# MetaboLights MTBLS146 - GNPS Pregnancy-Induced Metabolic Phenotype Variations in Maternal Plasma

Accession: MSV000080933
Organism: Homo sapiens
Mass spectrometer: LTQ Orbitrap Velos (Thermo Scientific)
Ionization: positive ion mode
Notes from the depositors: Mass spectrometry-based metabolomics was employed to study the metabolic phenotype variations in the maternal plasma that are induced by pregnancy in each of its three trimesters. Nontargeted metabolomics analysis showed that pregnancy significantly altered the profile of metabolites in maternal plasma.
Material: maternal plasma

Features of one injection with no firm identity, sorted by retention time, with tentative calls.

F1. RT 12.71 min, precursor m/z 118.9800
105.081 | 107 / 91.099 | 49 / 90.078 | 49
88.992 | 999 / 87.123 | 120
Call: Reads as inorganic or metal-containing ion. This scan alone may not settle the call.

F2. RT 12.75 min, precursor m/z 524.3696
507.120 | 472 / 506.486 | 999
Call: Tentative composition C26H55NO7P+. This scan alone may not settle the call. Much of the strong signal is not assigned to this ion.

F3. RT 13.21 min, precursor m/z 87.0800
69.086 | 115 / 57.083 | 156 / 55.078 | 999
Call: Tentative composition C5H11O+. This scan alone may not settle the call. Much of the strong signal is not assigned to this ion.

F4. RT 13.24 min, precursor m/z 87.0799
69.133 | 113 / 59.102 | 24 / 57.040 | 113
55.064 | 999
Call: Composition C5H11O+; not identified further. This scan alone may not settle the call. Much of the strong signal is not assigned to this ion.

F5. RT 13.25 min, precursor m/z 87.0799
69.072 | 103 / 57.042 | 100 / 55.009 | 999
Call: Composition C5H11O+; not identified further. This scan alone may not settle the call. Much of the strong signal is not assigned to this ion.

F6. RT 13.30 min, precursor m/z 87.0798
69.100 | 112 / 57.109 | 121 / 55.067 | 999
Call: Tentative composition C5H11O+. This scan alone may not settle the call. Much of the strong signal is not assigned to this ion.

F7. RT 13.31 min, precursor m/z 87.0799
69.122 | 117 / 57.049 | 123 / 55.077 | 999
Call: Tentative composition C5H11O+. This scan alone may not settle the call. Much of the strong signal is not assigned to this ion.

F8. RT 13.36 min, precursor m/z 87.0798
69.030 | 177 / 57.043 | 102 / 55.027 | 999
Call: Tentative composition C5H11O+. This scan alone may not settle the call. Much of the strong signal is not assigned to this ion.

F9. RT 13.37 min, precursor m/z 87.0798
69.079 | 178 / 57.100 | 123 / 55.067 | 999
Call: Tentative composition C5H11O+. This scan alone may not settle the call. Much of the strong signal is not assigned to this ion.

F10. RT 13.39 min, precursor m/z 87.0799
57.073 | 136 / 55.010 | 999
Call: Composition C5H11O+; not identified further. This scan alone may not settle the call. Much of the strong signal is not assigned to this ion.

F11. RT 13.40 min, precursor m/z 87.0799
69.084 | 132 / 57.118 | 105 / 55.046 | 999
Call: Tentative composition C5H11O+. This scan alone may not settle the call. Much of the strong signal is not assigned to this ion.

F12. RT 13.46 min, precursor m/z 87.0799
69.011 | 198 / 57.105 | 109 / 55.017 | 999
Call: Tentative composition C5H11O+. This scan alone may not settle the call. Much of the strong signal is not assigned to this ion.

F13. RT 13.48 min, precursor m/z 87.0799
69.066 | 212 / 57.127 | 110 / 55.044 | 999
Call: Composition C5H11O+; not identified further. This scan alone may not settle the call. Much of the strong signal is not assigned to this ion.

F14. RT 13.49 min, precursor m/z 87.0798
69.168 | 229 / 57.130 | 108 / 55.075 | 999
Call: Tentative composition C5H11O+. This scan alone may not settle the call. Much of the strong signal is not assigned to this ion.

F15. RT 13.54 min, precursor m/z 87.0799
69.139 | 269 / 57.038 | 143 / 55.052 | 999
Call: Composition C5H11O+; not identified further. This scan alone may not settle the call. Much of the strong signal is not assigned to this ion.

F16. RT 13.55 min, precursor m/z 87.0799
69.090 | 204 / 59.134 | 29 / 57.130 | 108
55.053 | 999 = C4H7+
Call: Tentative composition C5H11O+. This scan alone may not settle the call.
Chance of each structure for C5H10O [M+H]+: 2-methylbutanal, CCC(C)C=O, p=20% | Methyl isopropyl ketone, CC(=O)C(C)C, p=3% | 2-Pentanone, CCCC(C)=O, p=3% | other, p=74%

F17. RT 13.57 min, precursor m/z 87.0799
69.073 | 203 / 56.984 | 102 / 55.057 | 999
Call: Tentative composition C5H11O+. This scan alone may not settle the call. Much of the strong signal is not assigned to this ion.

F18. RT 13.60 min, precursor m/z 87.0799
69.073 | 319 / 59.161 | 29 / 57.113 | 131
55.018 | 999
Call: Tentative composition C5H11O+. This scan alone may not settle the call. Much of the strong signal is not assigned to this ion.

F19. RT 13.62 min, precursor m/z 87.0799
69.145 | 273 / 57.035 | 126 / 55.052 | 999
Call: Composition C5H11O+; not identified further. This scan alone may not settle the call. Much of the strong signal is not assigned to this ion.

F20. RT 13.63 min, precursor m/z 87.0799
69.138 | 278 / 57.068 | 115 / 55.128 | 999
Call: Tentative composition C5H11O+. This scan alone may not settle the call. Much of the strong signal is not assigned to this ion.

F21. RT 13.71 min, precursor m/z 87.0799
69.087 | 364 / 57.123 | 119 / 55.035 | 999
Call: Composition C5H11O+; not identified further. This scan alone may not settle the call. Much of the strong signal is not assigned to this ion.

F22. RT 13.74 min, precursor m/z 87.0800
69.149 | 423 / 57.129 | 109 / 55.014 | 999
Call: Composition C5H11O+; not identified further. This scan alone may not settle the call. Much of the strong signal is not assigned to this ion.

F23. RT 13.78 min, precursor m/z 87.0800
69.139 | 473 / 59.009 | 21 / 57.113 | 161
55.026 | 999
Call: Tentative composition C5H11O+. This scan alone may not settle the call. Much of the strong signal is not assigned to this ion.

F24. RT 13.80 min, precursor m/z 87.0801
69.096 | 461 / 59.063 | 24 / 57.100 | 115
55.053 | 999 = C4H7+
Call: Likely formula C5H10O ([M+H]+, ion C5H11O+). This scan alone may not settle the call.
Chance of each structure for C5H10O [M+H]+: 2-Pentanone, CCCC(C)=O, p=30% | 2-methylbutanal, CCC(C)C=O, p=3% | other, p=67%

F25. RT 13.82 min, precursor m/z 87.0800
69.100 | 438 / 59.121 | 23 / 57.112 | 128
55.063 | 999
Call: Tentative composition C5H11O+. This scan alone may not settle the call. Much of the strong signal is not assigned to this ion.

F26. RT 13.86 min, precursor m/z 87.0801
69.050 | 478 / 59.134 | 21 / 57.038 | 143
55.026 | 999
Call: Composition C5H11O+; not identified further. This scan alone may not settle the call. Much of the strong signal is not assigned to this ion.

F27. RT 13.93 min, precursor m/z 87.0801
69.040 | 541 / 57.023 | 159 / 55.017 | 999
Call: Tentative composition C5H11O+. This scan alone may not settle the call. Much of the strong signal is not assigned to this ion.

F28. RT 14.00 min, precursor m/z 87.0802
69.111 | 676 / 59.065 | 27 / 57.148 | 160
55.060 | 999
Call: Composition C5H11O+; not identified further. This scan alone may not settle the call. Much of the strong signal is not assigned to this ion.

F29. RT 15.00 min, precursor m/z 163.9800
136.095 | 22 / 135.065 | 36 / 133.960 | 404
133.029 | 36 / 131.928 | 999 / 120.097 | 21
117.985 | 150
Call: Reads as inorganic or metal-containing ion. This scan alone may not settle the call.
